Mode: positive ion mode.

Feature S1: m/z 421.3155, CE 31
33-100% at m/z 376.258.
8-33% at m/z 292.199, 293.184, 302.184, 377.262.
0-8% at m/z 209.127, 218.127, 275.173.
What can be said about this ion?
Neutral losses: C2H7N to 376.258. Formula candidates: C23H41N4O3+, score 0.53. The first would be C23H40N4O3 as [M+H]+. Assuming C23H41N4O3+: fragment formulas: 376.258 C21H34N3O3+, 293.184 C16H25N2O3+, 209.127 C11H17N2O2+. Elutes at 385 s.

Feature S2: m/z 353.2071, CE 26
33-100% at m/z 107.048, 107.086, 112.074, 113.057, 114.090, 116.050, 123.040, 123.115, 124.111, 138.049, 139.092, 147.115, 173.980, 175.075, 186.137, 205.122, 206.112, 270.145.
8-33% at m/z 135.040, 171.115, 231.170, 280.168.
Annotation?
Ion formula C21H30NaO3+; adduct and structure open. This ion alone may not settle the call. Elutes at 379 s.

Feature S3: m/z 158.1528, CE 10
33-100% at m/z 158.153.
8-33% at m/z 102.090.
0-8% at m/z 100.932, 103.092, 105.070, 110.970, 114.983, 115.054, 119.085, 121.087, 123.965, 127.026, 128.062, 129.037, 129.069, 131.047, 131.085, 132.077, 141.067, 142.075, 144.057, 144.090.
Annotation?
Ion formula C9H20NO+; adduct and structure open. This scan alone may not settle the call. Elutes at 393 s.

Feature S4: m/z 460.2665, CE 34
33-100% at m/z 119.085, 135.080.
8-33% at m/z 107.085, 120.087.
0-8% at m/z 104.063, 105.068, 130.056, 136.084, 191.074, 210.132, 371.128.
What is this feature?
Fragments with one fitting formula: 135.080 C9H11O+, 119.085 C9H11+, 107.085 C8H11+. Elutes at 389 s.

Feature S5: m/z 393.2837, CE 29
33-100% at m/z 376.257 [C21H34N3O3+ (loss of NH3)].
8-33% at m/z 224.136, 302.184, 377.261.
0-8% at m/z 123.115, 176.120, 207.111 [C11H15N2O2+], 209.125, 210.130, 275.171, 292.202, 293.184 [C16H25N2O3+], 293.200 [C20H25N2+], 294.189, 303.188, 308.194 [C16H26N3O3+ (loss of C5H11N)], 313.196, 358.240.
Identity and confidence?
Ion C21H37N4O3+, likely [M+NH4]+ of C21H33N3O3; structure open. Class: Benzene and substituted derivatives. Confidence 0.87. Elutes at 399 s.
Chance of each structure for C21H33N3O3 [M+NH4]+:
- CC(C)(C)C(=O)Nc1cc(NC(=O)C(C)(C)C)cc(NC(=O)C(C)(C)C)c1 (53%)
- N-[3,5-bis(2-methylbutanoylamino)phenyl]-2-methylbutanamide, CCC(C)C(=O)Nc1cc(NC(=O)C(C)CC)cc(NC(=O)C(C)CC)c1 (5%)
- something else (42%)

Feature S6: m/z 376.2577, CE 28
33-100% at m/z 302.185 [C17H24N3O2+ (loss of C4H10O)], 376.258 [C21H34N3O3+ (precursor)].
8-33% at m/z 209.127 [C11H17N2O2+], 275.174 [C16H23N2O2+], 292.200 [C16H26N3O2+ (loss of C5H8O)], 293.185 [C16H25N2O3+ (loss of C5H9N)].
0-8% at m/z 125.070 [C6H9N2O+], 191.116, 192.099, 208.143 [C11H18N3O+], 210.140, 218.128 [C12H16N3O+], 219.110, 219.131, 219.214, 260.148, 274.190 [C16H24N3O+], 276.173 [C20H22N+], 294.186, 303.189, 343.222, 358.241.
Identity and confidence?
[M+H]+ of C21H33N3O3; best candidate, uncertain: CC(C)(C)C(=O)Nc1cc(NC(=O)C(C)(C)C)cc(NC(=O)C(C)(C)C)c1. Class: Benzene and substituted derivatives. Confidence 0.52. Elutes at 385 s.
Chance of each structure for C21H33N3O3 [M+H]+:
- CC(C)(C)C(=O)Nc1cc(NC(=O)C(C)(C)C)cc(NC(=O)C(C)(C)C)c1 (52%)
- something else (48%)

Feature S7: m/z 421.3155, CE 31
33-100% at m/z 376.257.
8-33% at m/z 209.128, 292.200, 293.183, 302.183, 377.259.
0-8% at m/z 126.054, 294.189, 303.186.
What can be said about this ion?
Neutral losses: C2H7N to 376.257. Formula candidates: C23H41N4O3+, score 0.24. Elutes at 396 s.

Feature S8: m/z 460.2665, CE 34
33-100% at m/z 119.085 [C9H11+], 135.080 [C9H11O+].
8-33% at m/z 107.084 [C8H11+].
0-8% at m/z 111.044 [C6H7O2+], 120.089, 129.053 [C6H9O3+], 133.065, 136.083.
Annotation?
Tentative composition C26H38NO6+. This scan alone may not settle the call. Confidence 0.70. Elutes at 399 s.

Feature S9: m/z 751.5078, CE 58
33-100% at m/z 292.199 [C16H26N3O2+], 376.258 [C21H34N3O3+].
8-33% at m/z 123.116 [C9H15+], 302.182, 358.246 [C21H32N3O2+].
0-8% at m/z 107.083, 275.172, 293.187, 335.110, 351.216, 376.971, 410.716, 450.141, 499.769, 566.106.
Identity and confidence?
Tentative composition C42H67N6O6+. Confidence 0.81. Elutes at 383 s.

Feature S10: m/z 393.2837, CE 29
33-100% at m/z 376.257 [C21H34N3O3+ (loss of NH3)].
8-33% at m/z 209.126 [C11H17N2O2+], 292.198, 302.186 [C19H26O3+•], 308.197, 377.260.
0-8% at m/z 102.091, 198.146, 202.103, 207.111 [C11H15N2O2+], 210.129, 218.125, 275.171, 293.192, 299.193, 374.243.
Best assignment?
Ion C21H37N4O3+, likely [M+NH4]+ of C21H33N3O3; structure open. Class: Benzene and substituted derivatives. Confidence 0.86. Elutes at 389 s.
Chance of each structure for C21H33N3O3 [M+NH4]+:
- CC(C)(C)C(=O)Nc1cc(NC(=O)C(C)(C)C)cc(NC(=O)C(C)(C)C)c1 (52%)
- N-[3,5-bis(2-methylbutanoylamino)phenyl]-2-methylbutanamide, CCC(C)C(=O)Nc1cc(NC(=O)C(C)CC)cc(NC(=O)C(C)CC)c1 (5%)
- something else (43%)

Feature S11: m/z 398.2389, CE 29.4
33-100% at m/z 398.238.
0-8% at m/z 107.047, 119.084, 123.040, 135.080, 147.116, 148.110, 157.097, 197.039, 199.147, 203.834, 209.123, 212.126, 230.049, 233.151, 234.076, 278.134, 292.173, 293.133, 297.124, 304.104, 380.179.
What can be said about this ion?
Ion formula C21H33N3NaO3+; adduct and structure open. This ion alone may not settle the call. Elutes at 378 s.

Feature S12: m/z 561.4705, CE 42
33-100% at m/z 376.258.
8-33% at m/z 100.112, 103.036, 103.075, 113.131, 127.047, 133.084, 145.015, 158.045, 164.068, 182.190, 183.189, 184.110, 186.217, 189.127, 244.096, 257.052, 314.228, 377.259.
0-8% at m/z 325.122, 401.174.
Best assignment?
Fragments with one fitting formula: 113.131 C8H17+, 100.112 C6H14N+. Formula candidates: C33H61N4O3+, score 0.10. Elutes at 376 s.

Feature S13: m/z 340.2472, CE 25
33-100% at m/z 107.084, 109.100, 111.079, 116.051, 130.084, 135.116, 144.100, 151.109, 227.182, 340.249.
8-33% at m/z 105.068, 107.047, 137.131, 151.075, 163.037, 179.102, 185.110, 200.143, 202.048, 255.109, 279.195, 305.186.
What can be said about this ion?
Fragments with one fitting formula: 151.075 C9H11O2+, 135.116 C10H15+, 109.100 C8H13+, 107.084 C8H11+. Elutes at 380 s.

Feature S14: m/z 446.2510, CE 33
33-100% at m/z 105.032 [C7H5O+], 119.085 [C9H11+], 135.079 [C9H11O+].
8-33% at m/z 107.084, 117.070, 120.087, 136.083.
0-8% at m/z 101.115, 105.068, 108.089, 109.100 [C8H13+], 111.042, 119.048, 129.053 [C6H9O3+], 131.083, 133.064 [C9H9O+], 160.105, 183.113, 194.114, 202.119, 275.127 [C16H19O4+], 415.160.
Best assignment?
Ion C25H36NO6+, likely [M+NH4]+ of C25H32O6; structure open. This scan alone may not settle the call. Confidence 0.84. Elutes at 397 s.
Chance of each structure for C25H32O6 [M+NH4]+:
- Cc1ccc(C2OC(C(O)CO)C3OC(c4ccc(C)c(C)c4)OC(C)C3O2)cc1C (12%)
- Cc1ccc(C2OC3COC(c4ccc(C(C)C)cc4)OC3C(C(O)CO)O2)cc1C (8%)
- Cc1ccc(C2OCC3OC(c4ccc(C(C)C)cc4)OC(C(O)CO)C3O2)cc1C (5%)
- something else (75%)

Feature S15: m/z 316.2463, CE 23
33-100% at m/z 102.090 [C5H12NO+], 144.101 [C7H14NO2+], 257.172 [C14H25O4+ (loss of C3H9N)], 316.247 [C17H34NO4+ (precursor)].
8-33% at m/z 105.035, 105.069 [C8H9+], 109.059, 111.080 [C7H11O+], 116.051, 117.054 [C5H9O3+], 123.114, 125.057, 135.116 [C10H15+], 155.142 [C10H19O+], 160.056, 163.111 [C11H15O+], 178.096, 189.090, 197.130, 199.004, 213.157, 271.075.
Which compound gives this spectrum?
Tentative composition C17H34NO4+. Confidence 0.87. Elutes at 378 s.

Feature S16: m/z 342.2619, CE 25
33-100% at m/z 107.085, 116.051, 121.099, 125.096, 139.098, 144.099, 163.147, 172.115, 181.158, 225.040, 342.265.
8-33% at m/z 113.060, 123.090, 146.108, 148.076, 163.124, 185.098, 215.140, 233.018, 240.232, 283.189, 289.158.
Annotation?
Tentative composition C19H36NO4+. Elutes at 385 s.

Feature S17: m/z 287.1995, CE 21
33-100% at m/z 109.064 [C7H9O+].
8-33% at m/z 102.127, 123.080 [C8H11O+], 218.153, 287.201 [C19H27O2+ (precursor)].
0-8% at m/z 119.082, 121.063, 121.100 [C9H13+], 129.068, 135.044 [C8H7O2+], 135.115, 145.099, 147.114, 151.110, 157.100, 159.078, 171.115, 173.131 [C13H17+], 175.110, 175.148 [C13H19+], 251.177 [C19H23+ (loss of 2 H2O)], 271.200.
What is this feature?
Tentatively 4-Androstene-3,17-dione, CC12CCC3C(CCC4=CC(=O)CCC43C)C1CCC2=O or a related isomer (C19H26O2, [M+H]+). Confidence 0.60. Elutes at 376 s.
Chance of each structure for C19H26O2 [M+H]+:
- 4-Androstene-3,17-dione, CC12CCC3C(CCC4=CC(=O)CCC43C)C1CCC2=O (14%)
- something else (86%)

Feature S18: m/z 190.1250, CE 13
33-100% at m/z 134.063 [C5H12NOS+ (loss of C4H8)], 135.116, 190.124 [C9H20NOS+ (precursor)].
8-33% at m/z 105.068, 107.084 [C8H11+ (loss of CH9NOS)], 121.101 [C9H13+ (loss of H7NOS)], 171.090.
0-8% at m/z 119.086, 121.029, 130.068, 131.083, 132.967, 134.100 [C6H16NS+ (loss of C3H4O)], 135.076, 144.088, 145.100, 147.052, 148.076, 149.129, 161.058, 174.066, 175.106.
Best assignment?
Tentative composition C9H20NOS+. Confidence 0.84. Elutes at 399 s.

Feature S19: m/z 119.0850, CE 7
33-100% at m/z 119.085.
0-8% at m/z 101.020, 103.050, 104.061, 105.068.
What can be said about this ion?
Ion formula C9H11+; adduct and structure open. Elutes at 389 s.

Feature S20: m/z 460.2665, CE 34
33-100% at m/z 119.084 [C9H11+].
8-33% at m/z 107.084 [C8H11+], 120.088, 135.079 [C9H11O+].
0-8% at m/z 105.032, 111.044 [C6H7O2+], 129.053 [C6H9O3+], 133.086, 136.082, 145.100, 233.112, 349.162, 399.306, 414.203.
What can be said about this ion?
Tentative composition C26H38NO6+. This scan alone may not settle the call. Confidence 0.70. Elutes at 378 s.

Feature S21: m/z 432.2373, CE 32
33-100% at m/z 105.069 [C8H9+], 119.084 [C9H11+], 121.064 [C8H9O+], 135.079.
8-33% at m/z 107.084 [C8H11+], 108.088, 111.043 [C6H7O2+], 116.051, 119.049 [C8H7O+], 122.067, 124.117, 129.069 [C10H9+], 134.059, 136.083, 139.956, 147.062, 209.128, 217.120 [C14H17O2+], 223.125, 225.106, 391.190.
0-8% at m/z 145.097.
What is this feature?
Ion C24H34NO6+, likely [M+NH4]+ of C24H30O6; structure open. This scan alone may not settle the call. Confidence 0.83. Elutes at 379 s.

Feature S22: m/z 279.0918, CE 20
33-100% at m/z 201.045 [C12H10OP+ (loss of C6H6)], 279.091 [C18H16OP+ (precursor)].
8-33% at m/z 202.048.
0-8% at m/z 100.078, 107.084, 121.099, 129.049, 134.094, 140.117, 142.095, 159.115, 173.051, 179.139, 199.146, 219.147, 223.072, 230.150, 236.171, 251.041, 261.168, 264.045.
What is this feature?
[M+H]+ of C18H15OP; best candidate, uncertain: Triphenylphosphine oxide, O=P(c1ccccc1)(c1ccccc1)c1ccccc1. Class: Benzene and substituted derivatives. Confidence 0.61. Elutes at 379 s.
Chance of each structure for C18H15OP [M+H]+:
- Triphenylphosphine oxide, O=P(c1ccccc1)(c1ccccc1)c1ccccc1 (61%)
- 4-diphenylphosphanylphenol, Oc1ccc(P(c2ccccc2)c2ccccc2)cc1 (5%)
- something else (34%)

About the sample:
Source: Homo sapiens
Mass spectrometer: Agilent 6550 QTOF
Sample metadata: method: RPLC positive mode; material: follicular fluid; clinical group: unexplained infertility; sample source: Follicular fluid; fertility status: UI
Project: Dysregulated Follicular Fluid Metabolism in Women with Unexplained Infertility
